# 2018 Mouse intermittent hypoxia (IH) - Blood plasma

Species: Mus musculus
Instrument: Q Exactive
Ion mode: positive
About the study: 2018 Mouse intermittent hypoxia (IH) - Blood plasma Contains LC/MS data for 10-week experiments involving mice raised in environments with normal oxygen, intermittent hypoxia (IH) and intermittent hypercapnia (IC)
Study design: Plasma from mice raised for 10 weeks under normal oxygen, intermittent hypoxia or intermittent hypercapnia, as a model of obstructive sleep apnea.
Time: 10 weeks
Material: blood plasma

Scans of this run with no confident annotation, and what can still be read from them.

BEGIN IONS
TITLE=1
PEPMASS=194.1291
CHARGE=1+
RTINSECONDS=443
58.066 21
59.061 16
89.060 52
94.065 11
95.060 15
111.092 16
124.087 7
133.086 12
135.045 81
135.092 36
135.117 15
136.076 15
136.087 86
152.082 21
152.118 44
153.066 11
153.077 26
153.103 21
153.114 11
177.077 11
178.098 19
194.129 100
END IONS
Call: Tentative composition C10H16N3O+. Confidence 0.52.
Peaks:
  58.066 C3H8N+
  59.061 C2H7N2+
  94.065 C6H8N+
  95.060 C5H7N2+ (C5H9NO lost)
  111.092 C6H11N2+ (C4H5NO lost)
  124.087 C6H10N3+ (C4H6O lost)
  135.092 C8H11N2+ (C2H5NO lost)
  136.076 C8H10NO+ (C2H6N2 lost)
  136.087 C7H10N3+ (C3H6O lost)
  152.082 C7H10N3O+ (C3H6 lost)
  152.118 C8H14N3+ (C2H2O lost)
  153.103 C8H13N2O+ (C2H3N lost)
  178.098 C9H12N3O+ (CH4 lost)
  194.129 precursor

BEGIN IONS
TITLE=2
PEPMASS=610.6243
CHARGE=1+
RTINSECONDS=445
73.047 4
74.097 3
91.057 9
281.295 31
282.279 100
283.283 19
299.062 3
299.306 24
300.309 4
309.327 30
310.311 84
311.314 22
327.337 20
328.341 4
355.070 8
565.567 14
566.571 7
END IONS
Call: Tentative composition C38H80N3O2+. This ion alone may not settle the call. Confidence 0.88.
Peaks:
  281.295 C18H37N2+
  282.279 C18H36NO+
  299.306 C18H39N2O+
  309.327 C20H41N2+
  310.311 C20H40NO+
  327.337 C20H43N2O+
  565.567 C36H73N2O2+ (C2H7N lost)

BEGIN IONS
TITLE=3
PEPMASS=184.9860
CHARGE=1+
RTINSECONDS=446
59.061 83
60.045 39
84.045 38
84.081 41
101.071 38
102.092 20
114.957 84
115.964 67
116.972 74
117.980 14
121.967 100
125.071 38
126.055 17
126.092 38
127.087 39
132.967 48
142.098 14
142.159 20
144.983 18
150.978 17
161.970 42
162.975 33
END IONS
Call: No confident match or formula.

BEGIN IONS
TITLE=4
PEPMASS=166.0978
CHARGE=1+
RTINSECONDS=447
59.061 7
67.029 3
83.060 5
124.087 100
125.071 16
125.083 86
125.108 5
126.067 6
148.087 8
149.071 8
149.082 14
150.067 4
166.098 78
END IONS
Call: Likely formula C8H11N3O ([M+H]+, ion C8H12N3O+). Confidence 0.87.
Peaks:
  59.061 C2H7N2+
  83.060 C4H7N2+ (C4H5NO lost)
  124.087 C6H10N3+ (C2H2O lost)
  125.071 C6H9N2O+ (C2H3N lost)
  126.067 C5H8N3O+ (C3H4 lost)
  148.087 C8H10N3+ (H2O lost)
  149.071 C8H9N2O+ (NH3 lost)
  166.098 precursor
Structure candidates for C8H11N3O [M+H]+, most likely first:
  N-(2,5-dimethylpyrimidin-4-yl)acetamide, CC(=O)Nc1nc(C)ncc1C (in silico) 0.09
  CC(=O)Nc1cnc(C)nc1C (in silico) 0.04
  CC(=O)Nc1nc(C)cnc1C (in silico) 0.04
  other 0.83

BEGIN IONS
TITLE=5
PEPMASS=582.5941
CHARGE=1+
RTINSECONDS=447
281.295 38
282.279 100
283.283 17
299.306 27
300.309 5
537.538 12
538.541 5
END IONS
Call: [M+NH4]+ of C36H72N2O2; probably N-[2-(hexadecanoylamino)ethyl]octadecanamide, CCCCCCCCCCCCCCCCCC(=O)NCCNC(=O)CCCCCCCCCCCCCCC or a near isomer. Confidence 0.72.
Peaks:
  281.295 C18H37N2+
  282.279 C18H36NO+
  299.306 C18H39N2O+
  537.538 C34H69N2O2+ (C2H7N lost)
Structure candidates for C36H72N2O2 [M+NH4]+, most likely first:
  N-[2-(hexadecanoylamino)ethyl]octadecanamide, CCCCCCCCCCCCCCCCCC(=O)NCCNC(=O)CCCCCCCCCCCCCCC 0.72
  other 0.28

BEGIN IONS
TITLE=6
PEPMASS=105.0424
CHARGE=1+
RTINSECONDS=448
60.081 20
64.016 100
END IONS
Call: Tentative composition C4H6N2Na+. A better scan would help confirm this. Confidence 0.87.
Peaks:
  64.016 C2H3NNa+ (C2H3N lost)

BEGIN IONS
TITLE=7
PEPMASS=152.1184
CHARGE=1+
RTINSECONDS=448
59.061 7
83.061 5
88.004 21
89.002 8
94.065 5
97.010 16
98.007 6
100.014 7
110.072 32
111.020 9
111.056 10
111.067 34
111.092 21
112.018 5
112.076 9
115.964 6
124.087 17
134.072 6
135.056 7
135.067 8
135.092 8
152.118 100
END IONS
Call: Tentative composition C8H14N3+.

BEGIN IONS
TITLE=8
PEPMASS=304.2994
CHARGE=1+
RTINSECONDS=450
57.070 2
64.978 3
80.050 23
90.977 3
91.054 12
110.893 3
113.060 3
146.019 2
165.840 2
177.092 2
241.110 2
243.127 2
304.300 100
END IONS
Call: [M]+ of C21H38N; probably Cetylpyridinium, CCCCCCCCCCCCCCCC[n+]1ccccc1 or a near isomer. A better scan would help confirm this. Confidence 0.81.
Peaks:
  57.070 C4H9+
  80.050 C5H6N+
  91.054 C7H7+
  304.300 precursor
Structure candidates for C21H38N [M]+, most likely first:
  Cetylpyridinium, CCCCCCCCCCCCCCCC[n+]1ccccc1 0.81
  other 0.19

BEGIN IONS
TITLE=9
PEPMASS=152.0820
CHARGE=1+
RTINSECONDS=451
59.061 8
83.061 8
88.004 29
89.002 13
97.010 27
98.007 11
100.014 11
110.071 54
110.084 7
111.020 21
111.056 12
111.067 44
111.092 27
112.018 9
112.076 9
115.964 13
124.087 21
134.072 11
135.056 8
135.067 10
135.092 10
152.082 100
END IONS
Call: Likely formula C7H9N3O ([M+H]+, ion C7H10N3O+).

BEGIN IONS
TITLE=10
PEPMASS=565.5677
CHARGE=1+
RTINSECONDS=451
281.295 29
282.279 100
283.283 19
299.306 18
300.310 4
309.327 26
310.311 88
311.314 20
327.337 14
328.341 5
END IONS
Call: [M+H]+ of C36H72N2O2; probably N-[2-(hexadecanoylamino)ethyl]octadecanamide, CCCCCCCCCCCCCCCCCC(=O)NCCNC(=O)CCCCCCCCCCCCCCC or a near isomer. Confidence 0.73.
Peaks:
  281.295 C18H37N2+
  282.279 C18H36NO+
  299.306 C18H39N2O+
  309.327 C20H41N2+
  310.311 C20H40NO+
  327.337 C20H43N2O+
Structure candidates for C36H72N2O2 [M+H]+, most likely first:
  N-[2-(hexadecanoylamino)ethyl]octadecanamide, CCCCCCCCCCCCCCCCCC(=O)NCCNC(=O)CCCCCCCCCCCCCCC 0.73
  other 0.27

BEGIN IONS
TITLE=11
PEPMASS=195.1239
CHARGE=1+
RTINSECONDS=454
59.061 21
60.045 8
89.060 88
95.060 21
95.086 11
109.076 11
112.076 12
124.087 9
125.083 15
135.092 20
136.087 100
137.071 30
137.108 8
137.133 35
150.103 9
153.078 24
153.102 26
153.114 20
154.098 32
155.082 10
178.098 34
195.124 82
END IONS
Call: Tentative composition C9H15N4O+. This ion alone may not settle the call. Confidence 0.88.
Peaks:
  59.061 C2H7N2+
  60.045 C2H6NO+
  95.060 C5H7N2+
  95.086 C7H11+
  109.076 C6H9N2+ (C3H6N2O lost)
  112.076 C6H10NO+ (C3H5N3 lost)
  124.087 C6H10N3+ (C3H5NO lost)
  125.083 C5H9N4+ (C4H6O lost)
  135.092 C8H11N2+ (CH4N2O lost)
  136.087 C7H10N3+ (C2H5NO lost)
  137.071 C7H9N2O+ (C2H6N2 lost)
  137.108 C8H13N2+ (CH2N2O lost)
  150.103 C8H12N3+ (CH3NO lost)
  153.078 C6H9N4O+ (C3H6 lost)
  153.102 C8H13N2O+ (CH2N2 lost)
  153.114 C7H13N4+ (C2H2O lost)
  154.098 C7H12N3O+ (C2H3N lost)
  178.098 C9H12N3O+ (NH3 lost)
  195.124 precursor

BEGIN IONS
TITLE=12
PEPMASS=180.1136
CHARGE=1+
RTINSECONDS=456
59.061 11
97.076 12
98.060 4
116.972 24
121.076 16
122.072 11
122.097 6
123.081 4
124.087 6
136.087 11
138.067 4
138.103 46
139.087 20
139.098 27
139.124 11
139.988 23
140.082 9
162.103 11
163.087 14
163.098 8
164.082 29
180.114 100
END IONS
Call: Tentative composition C9H14N3O+. Confidence 0.75.
Peaks:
  59.061 C2H7N2+
  97.076 C5H9N2+ (C4H5NO lost)
  98.060 C5H8NO+ (C4H6N2 lost)
  121.076 C7H9N2+ (C2H5NO lost)
  122.072 C6H8N3+ (C3H6O lost)
  122.097 C8H12N+ (CH2N2O lost)
  123.081 C8H11O+ (CH3N3 lost)
  124.087 C6H10N3+ (C3H4O lost)
  136.087 C7H10N3+ (C2H4O lost)
  138.067 C6H8N3O+ (C3H6 lost)
  138.103 C7H12N3+ (C2H2O lost)
  139.087 C7H11N2O+ (C2H3N lost)
  140.082 C6H10N3O+ (C3H4 lost)
  162.103 C9H12N3+ (H2O lost)
  163.087 C9H11N2O+ (NH3 lost)
  164.082 C8H10N3O+ (CH4 lost)
  180.114 precursor

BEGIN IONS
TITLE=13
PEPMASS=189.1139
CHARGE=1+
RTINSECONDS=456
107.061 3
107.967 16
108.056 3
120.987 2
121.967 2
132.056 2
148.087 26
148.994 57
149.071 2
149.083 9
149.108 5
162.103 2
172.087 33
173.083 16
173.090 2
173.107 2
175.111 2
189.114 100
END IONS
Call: Tentative composition C10H13N4+. A better scan would help confirm this. Confidence 0.78.
Peaks:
  107.061 C6H7N2+ (C4H6N2 lost)
  108.056 C5H6N3+ (C5H7N lost)
  148.087 C8H10N3+ (C2H3N lost)
  149.083 C7H9N4+ (C3H4 lost)
  149.108 C9H13N2+ (CN2 lost)
  172.087 C10H10N3+ (NH3 lost)
  173.083 C9H9N4+ (CH4 lost)
  189.114 precursor

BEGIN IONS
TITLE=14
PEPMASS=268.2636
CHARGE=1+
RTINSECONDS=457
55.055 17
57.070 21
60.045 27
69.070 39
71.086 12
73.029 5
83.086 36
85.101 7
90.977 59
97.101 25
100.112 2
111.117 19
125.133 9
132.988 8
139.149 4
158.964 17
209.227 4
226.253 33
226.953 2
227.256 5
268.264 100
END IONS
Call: Tentative composition C17H34NO+. Confidence 0.80.
Peaks:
  55.055 C4H7+
  57.070 C4H9+
  60.045 C2H6NO+
  69.070 C5H9+
  71.086 C5H11+
  83.086 C6H11+
  85.101 C6H13+
  97.101 C7H13+
  111.117 C8H15+
  125.133 C9H17+
  139.149 C10H19+
  209.227 C15H29+ (C2H5NO lost)
  226.253 C15H32N+ (C2H2O lost)
  268.264 precursor
Structure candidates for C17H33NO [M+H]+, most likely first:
  N-[(E)-pentadec-2-enyl]acetamide, CCCCCCCCCCCCC=CCNC(C)=O 0.37
  other 0.63

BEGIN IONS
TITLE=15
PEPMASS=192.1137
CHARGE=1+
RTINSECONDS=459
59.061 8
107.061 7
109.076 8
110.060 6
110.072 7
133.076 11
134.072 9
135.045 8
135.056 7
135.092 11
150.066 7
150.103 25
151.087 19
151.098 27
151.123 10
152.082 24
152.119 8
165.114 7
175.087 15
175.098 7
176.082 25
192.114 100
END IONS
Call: Tentative composition C10H14N3O+. A better scan would help confirm this. Confidence 0.79.
Peaks:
  59.061 C2H7N2+
  107.061 C6H7N2+ (C4H7NO lost)
  109.076 C6H9N2+ (C4H5NO lost)
  110.060 C6H8NO+ (C4H6N2 lost)
  110.072 C5H8N3+ (C5H6O lost)
  133.076 C8H9N2+ (C2H5NO lost)
  134.072 C7H8N3+ (C3H6O lost)
  135.056 C7H7N2O+ (C3H7N lost)
  135.092 C8H11N2+ (C2H3NO lost)
  150.066 C7H8N3O+ (C3H6 lost)
  150.103 C8H12N3+ (C2H2O lost)
  151.087 C8H11N2O+ (C2H3N lost)
  152.082 C7H10N3O+ (C3H4 lost)
  175.087 C10H11N2O+ (NH3 lost)
  176.082 C9H10N3O+ (CH4 lost)
  192.114 precursor

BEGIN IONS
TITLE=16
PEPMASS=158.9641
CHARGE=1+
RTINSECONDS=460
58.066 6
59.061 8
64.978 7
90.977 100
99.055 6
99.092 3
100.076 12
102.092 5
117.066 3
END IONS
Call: Likely inorganic or metal-containing ion. A better scan would help confirm this. Confidence 0.78.

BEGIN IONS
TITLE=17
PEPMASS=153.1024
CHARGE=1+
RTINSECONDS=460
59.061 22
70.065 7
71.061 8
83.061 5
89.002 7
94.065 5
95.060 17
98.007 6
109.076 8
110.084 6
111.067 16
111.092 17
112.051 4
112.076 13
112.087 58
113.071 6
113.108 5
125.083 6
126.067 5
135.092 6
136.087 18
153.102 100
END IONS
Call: Tentative composition C8H13N2O+. Confidence 0.76.
Peaks:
  59.061 C2H7N2+ (C6H6O lost)
  70.065 C4H8N+ (C4H5NO lost)
  71.061 C3H7N2+ (C5H6O lost)
  83.061 C4H7N2+ (C4H6O lost)
  94.065 C6H8N+ (C2H5NO lost)
  95.060 C5H7N2+ (C3H6O lost)
  109.076 C6H9N2+ (C2H4O lost)
  111.092 C6H11N2+ (C2H2O lost)
  112.076 C6H10NO+ (C2H3N lost)
  113.071 C5H9N2O+ (C3H4 lost)
  135.092 C8H11N2+ (H2O lost)
  153.102 precursor

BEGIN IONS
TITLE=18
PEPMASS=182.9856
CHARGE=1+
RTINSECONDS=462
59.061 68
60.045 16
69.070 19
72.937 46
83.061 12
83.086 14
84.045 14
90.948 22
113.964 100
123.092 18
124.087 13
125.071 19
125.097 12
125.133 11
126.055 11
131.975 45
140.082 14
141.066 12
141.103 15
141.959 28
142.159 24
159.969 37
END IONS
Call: Likely inorganic or metal-containing ion. A better scan would help confirm this. Confidence 0.78.

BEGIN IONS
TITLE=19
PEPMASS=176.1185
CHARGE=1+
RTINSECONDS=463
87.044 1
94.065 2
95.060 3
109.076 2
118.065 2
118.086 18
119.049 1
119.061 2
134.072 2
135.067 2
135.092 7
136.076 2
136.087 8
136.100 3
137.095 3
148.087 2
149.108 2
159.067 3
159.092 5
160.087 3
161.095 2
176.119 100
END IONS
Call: Tentative composition C10H14N3+. A better scan would help confirm this. Confidence 0.89.
Peaks:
  94.065 C6H8N+ (C4H6N2 lost)
  95.060 C5H7N2+ (C5H7N lost)
  109.076 C6H9N2+ (C4H5N lost)
  118.065 C8H8N+ (C2H6N2 lost)
  119.061 C7H7N2+ (C3H7N lost)
  134.072 C7H8N3+ (C3H6 lost)
  135.092 C8H11N2+ (C2H3N lost)
  136.087 C7H10N3+ (C3H4 lost)
  136.100 C8H12N2+•
  137.095 C7H11N3+•
  148.087 C8H10N3+ (C2H4 lost)
  149.108 C9H13N2+ (HCN lost)
  159.092 C10H11N2+ (NH3 lost)
  160.087 C9H10N3+ (CH4 lost)
  161.095 C9H11N3+•
  176.119 precursor

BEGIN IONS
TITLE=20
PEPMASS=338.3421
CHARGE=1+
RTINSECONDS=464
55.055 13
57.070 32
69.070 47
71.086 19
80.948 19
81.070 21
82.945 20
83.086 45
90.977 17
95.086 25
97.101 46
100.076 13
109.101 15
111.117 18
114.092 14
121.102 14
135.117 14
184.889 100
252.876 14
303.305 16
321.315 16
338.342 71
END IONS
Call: The ion is C22H44NO+. Confidence 1.00.
Peaks:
  55.055 C4H7+
  57.070 C4H9+
  69.070 C5H9+
  71.086 C5H11+
  81.070 C6H9+
  83.086 C6H11+
  95.086 C7H11+
  97.101 C7H13+
  100.076 C5H10NO+
  109.101 C8H13+
  111.117 C8H15+
  114.092 C6H12NO+
  121.102 C9H13+
  135.117 C10H15+
  303.305 C22H39+ (H2O + NH3 lost)
  321.315 C22H41O+ (NH3 lost)
  338.342 precursor

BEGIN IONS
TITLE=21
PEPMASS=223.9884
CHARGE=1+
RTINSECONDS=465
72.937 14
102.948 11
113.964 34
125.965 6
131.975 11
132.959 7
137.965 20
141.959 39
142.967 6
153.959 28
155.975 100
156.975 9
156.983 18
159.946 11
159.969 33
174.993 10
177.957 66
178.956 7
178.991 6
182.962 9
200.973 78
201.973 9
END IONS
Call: Likely inorganic or metal-containing ion. Confidence 0.80.

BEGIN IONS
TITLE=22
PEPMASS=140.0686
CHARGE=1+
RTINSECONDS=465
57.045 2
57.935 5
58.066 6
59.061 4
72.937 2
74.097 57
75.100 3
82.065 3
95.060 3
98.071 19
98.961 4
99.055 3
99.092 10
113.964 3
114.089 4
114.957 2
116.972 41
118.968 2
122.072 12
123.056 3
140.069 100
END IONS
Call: Fragments with one fitting formula: 99.055 C4H7N2O+, 98.071 C4H8N3+, 95.060 C5H7N2+, 59.061 C2H7N2+, 58.066 C3H8N+.
